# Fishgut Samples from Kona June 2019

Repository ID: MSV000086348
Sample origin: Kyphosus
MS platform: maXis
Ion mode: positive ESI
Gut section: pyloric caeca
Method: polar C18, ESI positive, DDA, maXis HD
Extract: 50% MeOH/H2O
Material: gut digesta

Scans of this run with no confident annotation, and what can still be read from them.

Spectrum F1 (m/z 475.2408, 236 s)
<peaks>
- [84.0461, 10%] C4H6NO+
- [86.0974, 48%] C5H12N+
- [102.0554, 11%] C4H8NO2+
- [110.0722, 16%] C5H8N3+
- [120.0812, 34%]
- [129.1031, 20%]
- [132.1030, 25%] C6H14NO2+
- [136.0762, 32%] C8H10NO+
- [159.0911, 11%]
- [171.1132, 12%] C8H15N2O2+
- [183.1127, 14%] C9H15N2O2+
- [185.1658, 10%] C10H21N2O+
- [187.1451, 100%] C9H19N2O2+
- [188.1472, 14%]
- [197.1303, 38%] C10H17N2O2+
- [199.1805, 14%] C11H23N2O+
- [201.1250, 67%] C9H17N2O3+
- [202.1262, 12%]
- [213.1225, 10%]
- [215.1396, 34%] C10H19N2O3+
- [229.1194, 26%] C10H17N2O4+
- [243.1352, 43%] C11H19N2O4+
</peaks>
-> Tentative composition C20H35N4O9+. The call may need more than this one scan.

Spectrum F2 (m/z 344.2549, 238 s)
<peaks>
- [84.0824, 5%] C5H10N+
- [86.0973, 100%] C5H12N+
- [87.0996, 6%]
- [110.0717, 12%] C5H8N3+
- [120.0815, 21%]
- [129.1035, 6%]
- [130.0501, 3%]
- [130.0669, 5%] C9H8N+
- [132.1018, 11%] C6H14NO2+
- [136.0741, 5%]
- [159.0923, 5%] C10H11N2+
- [183.1499, 4%]
- [184.0717, 3%]
- [185.1652, 60%] C10H21N2O+
- [186.1675, 6%]
- [187.0882, 3%]
- [187.1076, 3%]
- [199.1818, 4%] C11H23N2O+
- [213.1609, 12%] C11H21N2O2+
- [229.1531, 5%]
- [231.1703, 12%] C11H23N2O3+
- [245.1854, 10%] C12H25N2O3+ (loss of C5H9NO)
</peaks>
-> [M+H]+ of C17H33N3O4; a weak lead is Leu-Val-Ile, CCC(C)C(NC(=O)C(NC(=O)C(N)CC(C)C)C(C)C)C(=O)O or something close to it.

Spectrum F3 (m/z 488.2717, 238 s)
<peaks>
- [84.0808, 13%] C5H10N+
- [86.0975, 62%] C5H12N+
- [116.0718, 11%] C5H10NO2+
- [120.0818, 38%]
- [129.1028, 30%]
- [132.1028, 20%] C6H14NO2+
- [136.0757, 24%] C8H10NO+
- [141.1027, 12%] C7H13N2O+
- [143.1186, 11%] C7H15N2O+
- [155.1178, 11%] C8H15N2O+
- [159.0914, 43%] C10H11N2+
- [183.1142, 14%] C9H15N2O2+
- [197.1296, 32%] C10H17N2O2+
- [200.1414, 12%] C9H18N3O2+
- [201.1245, 100%] C9H17N2O3+
- [203.1225, 12%]
- [215.1402, 35%] C10H19N2O3+
- [229.1171, 14%] C5H17N4O6+
- [229.1555, 20%] C11H21N2O3+
- [242.1509, 12%] C11H20N3O3+
- [243.1352, 34%] C11H19N2O4+
- [263.1429, 15%]
</peaks>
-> Tentative composition C21H38N5O8+. This scan alone may not settle the call.

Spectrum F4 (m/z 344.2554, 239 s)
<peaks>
- [84.0465, 2%]
- [84.0819, 9%] C5H10N+
- [86.0972, 100%] C5H12N+
- [87.1005, 4%]
- [102.0545, 2%]
- [110.0724, 6%] C5H8N3+
- [120.0813, 11%]
- [129.1035, 4%]
- [130.0505, 3%]
- [130.0833, 2%]
- [132.1027, 8%] C6H14NO2+
- [136.0769, 5%] C8H10NO+
- [160.0760, 2%]
- [167.0840, 2%]
- [183.1510, 3%]
- [185.1655, 62%] C10H21N2O+
- [186.1671, 6%]
- [199.1821, 5%] C11H23N2O+
- [201.1207, 2%]
- [213.1606, 4%]
- [231.1702, 8%] C11H23N2O3+
- [245.1869, 9%] C12H25N2O3+ (loss of C5H9NO)
</peaks>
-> [M+H]+ of C17H33N3O4; a weak lead is Val-Leu-Ile, CCC(C)C(NC(=O)C(CC(C)C)NC(=O)C(N)C(C)C)C(=O)O or something close to it.

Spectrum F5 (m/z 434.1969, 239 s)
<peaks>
- [84.0449, 13%] C4H6NO+
- [86.0972, 48%] C5H12N+
- [102.0559, 11%] C4H8NO2+
- [109.1015, 49%] C8H13+
- [116.0168, 24%] C4H6NOS+
- [120.0817, 28%]
- [132.1028, 16%] C6H14NO2+
- [133.1017, 15%] C10H13+
- [141.0737, 26%] C8H13S+
- [143.1186, 48%] C7H15N2O+
- [144.0121, 22%] C5H6NO2S+
- [162.0231, 100%] C5H8NO3S+
- [171.1127, 17%] C8H15N2O2+
- [173.1294, 51%] C8H17N2O2+
- [183.1140, 12%] C9H15N2O2+
- [185.1006, 20%] C10H17OS+
- [188.0721, 23%] C11H10NO2+
- [197.1294, 22%] C10H17N2O2+
- [200.1398, 20%] C9H18N3O2+
- [201.1242, 20%] C9H17N2O3+
- [243.1339, 20%] C11H19N2O4+
- [359.1664, 14%] C16H27N2O5S+ (loss of C2H5NO2)
</peaks>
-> C18H32N3O7S+; most likely C18H31N3O7S as [M+H]+. No structure assigned. Likely class: Carboxylic acids and derivatives. This scan alone may not settle the call.
Ranked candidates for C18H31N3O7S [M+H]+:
  CCCCCC(CC=O)SCC(NC(=O)CCC(N)C(=O)O)C(=O)NCC(=O)O, p=29%
  not listed, p=71%

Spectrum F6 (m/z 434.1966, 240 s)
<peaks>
- [84.0453, 27%] C4H6NO+
- [86.0971, 88%] C5H12N+
- [102.0550, 16%] C4H8NO2+
- [109.1017, 49%] C8H13+
- [116.0170, 31%] C4H6NOS+
- [120.0812, 41%]
- [133.1030, 16%] C10H13+
- [141.0731, 27%] C8H13S+
- [143.1189, 66%] C7H15N2O+
- [144.0125, 27%] C5H6NO2S+
- [162.0228, 100%] C5H8NO3S+
- [171.1138, 24%] C8H15N2O2+
- [173.1296, 87%] C8H17N2O2+
- [174.1331, 15%]
- [183.1136, 19%] C9H15N2O2+
- [185.1005, 22%] C10H17OS+
- [188.0713, 29%] C11H10NO2+
- [197.1293, 24%] C10H17N2O2+
- [200.1397, 19%] C9H18N3O2+
- [201.1241, 28%] C9H17N2O3+
- [231.1692, 16%]
- [243.1344, 21%] C11H19N2O4+
</peaks>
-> C18H32N3O7S+; most likely C18H31N3O7S as [M+H]+. No structure assigned. Likely class: Carboxylic acids and derivatives. This scan alone may not settle the call.
Ranked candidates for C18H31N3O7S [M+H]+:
  CCCCCC(CC=O)SCC(NC(=O)CCC(N)C(=O)O)C(=O)NCC(=O)O, p=29%
  not listed, p=71%

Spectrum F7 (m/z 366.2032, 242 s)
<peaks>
- [84.0828, 4%]
- [86.0972, 37%] C5H12N+
- [87.0553, 4%]
- [102.0552, 2%]
- [110.0707, 5%] C5H8N3+
- [120.0817, 37%]
- [121.0839, 3%]
- [128.1080, 10%] C7H14NO+
- [129.1041, 3%]
- [130.0505, 3%]
- [132.1027, 3%]
- [136.0755, 5%] C8H10NO+
- [146.0612, 3%]
- [157.1346, 3%]
- [159.0908, 2%]
- [162.0915, 4%] C10H12NO+
- [166.0874, 8%] C9H12NO2+
- [173.1293, 100%] C8H17N2O2+
- [174.1305, 5%]
- [201.1251, 3%]
- [207.1155, 5%] C11H15N2O2+
- [279.1715, 2%]
</peaks>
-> [M+H]+ of C18H27N3O5; a weak lead is Ser-Leu-Phe, CC(C)CC(NC(=O)C(N)CO)C(=O)NC(Cc1ccccc1)C(=O)O or something close to it.
Ranked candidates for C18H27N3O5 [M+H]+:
  Ser-Leu-Phe, CC(C)CC(NC(=O)C(N)CO)C(=O)NC(Cc1ccccc1)C(=O)O, p=26%
  Ser-Ile-Phe, CCC(C)C(NC(=O)C(N)CO)C(=O)NC(Cc1ccccc1)C(=O)O, p=7%
  not listed, p=67%

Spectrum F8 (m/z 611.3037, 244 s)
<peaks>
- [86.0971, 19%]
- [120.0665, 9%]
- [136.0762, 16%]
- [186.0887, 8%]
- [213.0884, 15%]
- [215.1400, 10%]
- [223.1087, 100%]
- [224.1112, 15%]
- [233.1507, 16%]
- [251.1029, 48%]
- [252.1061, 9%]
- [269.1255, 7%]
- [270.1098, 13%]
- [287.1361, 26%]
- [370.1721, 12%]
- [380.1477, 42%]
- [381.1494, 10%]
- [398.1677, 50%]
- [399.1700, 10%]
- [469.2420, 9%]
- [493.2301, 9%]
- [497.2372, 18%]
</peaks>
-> Low-mass fragments fit 86.0971 C5H12N+. Possible markers: 86.0971 (leucine or isoleucine immonium). No formula scored well. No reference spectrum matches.

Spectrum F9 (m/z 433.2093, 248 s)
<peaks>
- [86.0970, 26%] C5H12N+
- [116.0714, 24%] C5H10NO2+
- [120.0813, 51%]
- [121.0850, 5%]
- [129.1036, 5%]
- [132.0811, 6%] C9H10N+
- [141.1025, 10%] C7H13N2O+
- [143.1191, 26%] C7H15N2O+
- [144.0813, 5%] C10H10N+
- [146.0606, 25%] C9H8NO+
- [156.1022, 12%] C8H14NO2+
- [159.0926, 27%] C10H11N2+
- [170.0619, 5%] C11H8NO+
- [171.1137, 7%] C8H15N2O2+
- [183.1138, 8%] C9H15N2O2+
- [188.0715, 100%] C11H10NO2+
- [189.0747, 16%]
- [201.1243, 74%] C9H17N2O3+
- [202.1286, 7%]
- [205.0971, 14%] C11H13N2O2+
- [229.1554, 6%] C11H21N2O3+
- [263.1400, 12%] C14H19N2O3+
</peaks>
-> C21H29N4O6+; most likely C21H28N4O6 as [M+H]+. No structure assigned.
Ranked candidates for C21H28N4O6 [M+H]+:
  CC(C)CC(NC(=O)C(N)CC(=O)O)C(=O)NC(Cc1c[nH]c2ccccc12)C(=O)O, p=21%
  CCC(C)C(NC(=O)C(N)CC(=O)O)C(=O)NC(Cc1c[nH]c2ccccc12)C(=O)O, p=9%
  not listed, p=70%

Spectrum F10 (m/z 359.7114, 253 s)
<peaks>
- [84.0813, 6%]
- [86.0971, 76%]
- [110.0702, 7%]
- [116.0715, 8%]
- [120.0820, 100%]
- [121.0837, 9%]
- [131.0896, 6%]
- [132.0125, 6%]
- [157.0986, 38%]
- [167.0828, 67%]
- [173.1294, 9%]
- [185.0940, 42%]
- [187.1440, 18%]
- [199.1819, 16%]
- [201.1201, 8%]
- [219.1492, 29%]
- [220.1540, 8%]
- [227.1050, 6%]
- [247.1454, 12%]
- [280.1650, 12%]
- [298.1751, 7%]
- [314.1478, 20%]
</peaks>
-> Low-mass fragments fit 116.0715 C5H10NO2+, 86.0971 C5H12N+, 84.0813 C5H10N+. Possible markers: 86.0971 (leucine or isoleucine immonium). No formula scored well. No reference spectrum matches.

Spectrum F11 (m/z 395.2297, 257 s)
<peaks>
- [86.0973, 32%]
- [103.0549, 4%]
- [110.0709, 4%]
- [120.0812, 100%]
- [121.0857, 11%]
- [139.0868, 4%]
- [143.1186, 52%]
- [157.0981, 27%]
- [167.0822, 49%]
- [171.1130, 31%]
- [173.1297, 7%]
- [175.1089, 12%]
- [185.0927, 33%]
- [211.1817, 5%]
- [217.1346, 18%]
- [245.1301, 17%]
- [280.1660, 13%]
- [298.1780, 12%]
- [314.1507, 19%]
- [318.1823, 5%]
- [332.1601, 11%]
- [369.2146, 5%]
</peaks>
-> Low-mass fragments fit 86.0973 C5H12N+. Possible markers: 86.0973 (leucine or isoleucine immonium). Ranked ion formulas (unconfirmed): C19H31N4O5+ (score 0.09, explains 100%). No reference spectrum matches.

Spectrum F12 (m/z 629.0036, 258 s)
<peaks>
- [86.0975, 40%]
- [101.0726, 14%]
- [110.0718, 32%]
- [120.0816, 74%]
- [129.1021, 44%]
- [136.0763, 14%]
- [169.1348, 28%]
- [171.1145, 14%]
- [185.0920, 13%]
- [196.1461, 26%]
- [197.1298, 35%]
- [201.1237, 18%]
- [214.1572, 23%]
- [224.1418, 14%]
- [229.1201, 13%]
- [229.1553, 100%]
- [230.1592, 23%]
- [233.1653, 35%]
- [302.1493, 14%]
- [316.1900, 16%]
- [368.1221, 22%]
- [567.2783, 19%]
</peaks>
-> Low-mass fragments fit 101.0726 C4H9N2O+, 86.0975 C5H12N+. No formula scored well. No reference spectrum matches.

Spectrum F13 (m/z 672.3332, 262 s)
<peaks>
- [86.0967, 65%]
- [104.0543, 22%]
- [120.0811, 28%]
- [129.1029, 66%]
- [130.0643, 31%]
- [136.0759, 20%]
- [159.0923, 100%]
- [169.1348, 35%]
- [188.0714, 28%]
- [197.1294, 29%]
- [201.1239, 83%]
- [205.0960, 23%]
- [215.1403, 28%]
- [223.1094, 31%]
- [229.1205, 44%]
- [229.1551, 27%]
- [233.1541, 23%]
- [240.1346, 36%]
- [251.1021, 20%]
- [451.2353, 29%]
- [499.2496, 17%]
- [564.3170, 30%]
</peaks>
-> Low-mass fragments fit 159.0923 C10H11N2+, 86.0967 C5H12N+. Possible markers: 159.0923 (tryptophan immonium), 86.0967 (leucine or isoleucine immonium). No formula scored well. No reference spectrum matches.

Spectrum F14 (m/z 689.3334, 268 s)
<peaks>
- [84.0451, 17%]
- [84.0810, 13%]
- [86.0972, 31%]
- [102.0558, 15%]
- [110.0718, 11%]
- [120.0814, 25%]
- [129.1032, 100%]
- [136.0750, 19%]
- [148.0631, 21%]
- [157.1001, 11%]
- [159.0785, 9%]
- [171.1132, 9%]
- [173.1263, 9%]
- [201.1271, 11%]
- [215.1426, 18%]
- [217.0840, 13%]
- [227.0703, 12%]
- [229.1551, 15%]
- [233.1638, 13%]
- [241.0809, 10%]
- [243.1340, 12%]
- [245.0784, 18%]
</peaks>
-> Low-mass fragments fit 102.0558 C4H8NO2+, 86.0972 C5H12N+, 84.0810 C5H10N+, 84.0451 C4H6NO+. Possible markers: 84.0451 (glutamate or glutamine fragment). No formula scored well. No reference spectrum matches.

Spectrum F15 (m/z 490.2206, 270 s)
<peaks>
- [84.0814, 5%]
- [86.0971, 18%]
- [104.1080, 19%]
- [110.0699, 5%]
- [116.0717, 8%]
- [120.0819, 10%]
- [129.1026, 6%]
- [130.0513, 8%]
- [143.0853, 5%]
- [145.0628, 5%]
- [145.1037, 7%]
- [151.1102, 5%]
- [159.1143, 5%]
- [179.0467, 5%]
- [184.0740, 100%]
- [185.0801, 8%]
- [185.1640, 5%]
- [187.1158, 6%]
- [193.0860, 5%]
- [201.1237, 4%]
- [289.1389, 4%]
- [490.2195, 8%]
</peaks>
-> Low-mass fragments fit 130.0513 C5H8NO3+, 116.0717 C5H10NO2+, 104.1080 C5H14NO+, 86.0971 C5H12N+, 84.0814 C5H10N+. Possible markers: 104.1080 (choline). No formula scored well. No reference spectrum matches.

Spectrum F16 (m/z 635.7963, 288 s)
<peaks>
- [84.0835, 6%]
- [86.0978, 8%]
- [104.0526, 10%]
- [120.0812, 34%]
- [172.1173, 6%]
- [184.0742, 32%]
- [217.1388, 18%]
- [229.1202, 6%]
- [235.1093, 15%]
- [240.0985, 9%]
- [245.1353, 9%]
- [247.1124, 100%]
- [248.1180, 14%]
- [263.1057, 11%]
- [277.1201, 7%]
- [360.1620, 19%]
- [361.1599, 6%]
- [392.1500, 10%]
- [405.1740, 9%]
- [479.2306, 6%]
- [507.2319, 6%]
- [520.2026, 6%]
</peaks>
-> Low-mass fragments fit 86.0978 C5H12N+. No formula scored well. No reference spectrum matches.

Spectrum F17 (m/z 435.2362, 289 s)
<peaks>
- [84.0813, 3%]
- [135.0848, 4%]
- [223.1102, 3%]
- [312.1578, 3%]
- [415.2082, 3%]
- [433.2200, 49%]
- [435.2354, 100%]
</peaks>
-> Tentative composition C22H36NaO7+. This scan alone may not settle the call.

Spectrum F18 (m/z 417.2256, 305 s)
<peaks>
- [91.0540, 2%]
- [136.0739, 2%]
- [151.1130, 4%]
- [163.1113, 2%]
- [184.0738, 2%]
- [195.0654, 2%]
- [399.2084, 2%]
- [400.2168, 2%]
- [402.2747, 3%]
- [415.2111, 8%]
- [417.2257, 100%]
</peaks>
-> Tentative composition C22H34NaO6+. This scan alone may not settle the call.

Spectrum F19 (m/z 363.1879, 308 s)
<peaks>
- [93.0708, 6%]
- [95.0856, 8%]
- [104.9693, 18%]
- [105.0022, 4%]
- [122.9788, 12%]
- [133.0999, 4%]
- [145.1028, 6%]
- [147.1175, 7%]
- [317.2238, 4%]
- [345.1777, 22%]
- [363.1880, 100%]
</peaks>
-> Mass differences fit H2O to 345.1777. Low-mass fragments fit 147.1175 C11H15+, 145.1028 C11H13+, 93.0708 C7H9+. No formula scored well. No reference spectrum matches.

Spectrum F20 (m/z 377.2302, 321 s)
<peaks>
- [93.0706, 6%] C7H9+
- [105.0704, 8%] C8H9+
- [123.0816, 3%] C8H11O+
- [131.0843, 4%]
- [145.1054, 5%]
- [149.0953, 6%] C8H14NaO+
- [157.1019, 4%] C12H13+
- [169.1005, 6%]
- [175.1163, 3%]
- [195.1172, 4%] C15H15+
- [222.1865, 4%]
- [265.1058, 3%] C12H18NaO5+
- [359.2141, 4%]
- [375.2145, 10%]
- [377.2296, 100%] C20H34NaO5+ (precursor)
</peaks>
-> The ion is C20H34NaO5+.

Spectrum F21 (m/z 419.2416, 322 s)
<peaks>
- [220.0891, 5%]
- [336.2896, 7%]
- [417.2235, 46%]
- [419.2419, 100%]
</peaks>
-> Tentative composition C22H36NaO6+. This scan alone may not settle the call.

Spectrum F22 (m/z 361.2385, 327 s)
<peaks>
- [91.0549, 64%] C7H7+
- [93.0708, 43%] C7H9+
- [105.0704, 62%] C8H9+
- [107.0872, 38%] C8H11+
- [117.0711, 74%] C9H9+
- [119.0864, 72%] C9H11+
- [129.0701, 86%] C10H9+
- [131.0858, 100%] C10H11+
- [133.1026, 48%] C10H13+
- [141.0708, 43%] C11H9+
- [143.0864, 54%] C11H11+
- [145.1015, 67%] C11H13+
- [155.0866, 77%] C12H11+
- [157.1022, 78%] C12H13+
- [159.1170, 60%] C12H15+
- [167.0862, 40%] C13H11+
- [169.1020, 81%] C13H13+
- [171.1172, 65%] C13H15+
- [173.1331, 37%] C13H17+
- [183.1171, 49%] C14H15+
- [197.1323, 39%] C15H17+
- [325.2167, 50%] C22H29O2+ (loss of 2 H2O)
</peaks>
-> C22H33O4+; most likely C22H32O4 as [M+H]+. No structure assigned.
Ranked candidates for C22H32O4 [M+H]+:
  Iloprost, CC#CCC(C)C(O)C=CC1C(O)CC2CC(=CCCCC(=O)O)CC21, p=30%
  not listed, p=70%
